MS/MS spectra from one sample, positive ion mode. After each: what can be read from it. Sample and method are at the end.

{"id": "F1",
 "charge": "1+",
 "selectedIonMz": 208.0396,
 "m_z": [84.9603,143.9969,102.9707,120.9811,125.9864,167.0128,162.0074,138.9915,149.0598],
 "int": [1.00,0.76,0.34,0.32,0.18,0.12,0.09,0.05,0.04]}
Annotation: Probably not a sample metabolite as such: calcium adduct ion, CaC7H10N3O2+. Confidence 0.80. It comes off at 3.1 min.

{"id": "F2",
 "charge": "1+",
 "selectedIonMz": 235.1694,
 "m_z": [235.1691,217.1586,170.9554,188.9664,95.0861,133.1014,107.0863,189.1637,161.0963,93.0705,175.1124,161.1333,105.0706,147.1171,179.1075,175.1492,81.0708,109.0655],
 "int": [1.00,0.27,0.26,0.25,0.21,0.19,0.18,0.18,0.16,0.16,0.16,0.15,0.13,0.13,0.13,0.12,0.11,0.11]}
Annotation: [M+H]+ of C15H22O2; best candidate, uncertain: Valerenic acid, CC(=CC1CCC(C)C2CCC(C)=C12)C(=O)O. Confidence 0.69. It comes off at 3.1 min.
Ranked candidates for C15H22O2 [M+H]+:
- Valerenic acid, CC(=CC1CCC(C)C2CCC(C)=C12)C(=O)O (0.69)
- something else (0.31)
Assigned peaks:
- 235.1691 C15H23O2+ (precursor)
- 217.1586 C15H21O+ (H2O lost)
- 189.1637 C14H21+ (CH2O2 lost)
- 179.1075 C11H15O2+ (C4H8 lost)
- 175.1492 C13H19+ (C2H4O2 lost)
- 175.1124 C12H15O+ (C3H8O lost)
- 161.1333 C12H17+ (C3H6O2 lost)
- 161.0963 C11H13O+ (C4H10O lost)
- 147.1171 C11H15+ (C4H8O2 lost)
- 133.1014 C10H13+
- 109.0655 C7H9O+
- 107.0863 C8H11+
- 105.0706 C8H9+
- 95.0861 C7H11+
- 93.0705 C7H9+
- 81.0708 C6H9+

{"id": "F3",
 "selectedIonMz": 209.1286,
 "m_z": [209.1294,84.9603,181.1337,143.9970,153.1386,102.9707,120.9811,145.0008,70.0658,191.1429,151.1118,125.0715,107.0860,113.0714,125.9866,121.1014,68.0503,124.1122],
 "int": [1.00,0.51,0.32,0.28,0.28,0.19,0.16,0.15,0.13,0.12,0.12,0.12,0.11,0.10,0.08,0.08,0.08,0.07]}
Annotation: Ion formula probably C11H17N2O2+. The call may need more than this one scan. It comes off at 3.1 min.

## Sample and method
Acquired on: Q Exactive
Material: phenylalanine-conjugated bile acid standard
Run type: standard
Data set: ApoE KO additional experiments with bile acids
Repository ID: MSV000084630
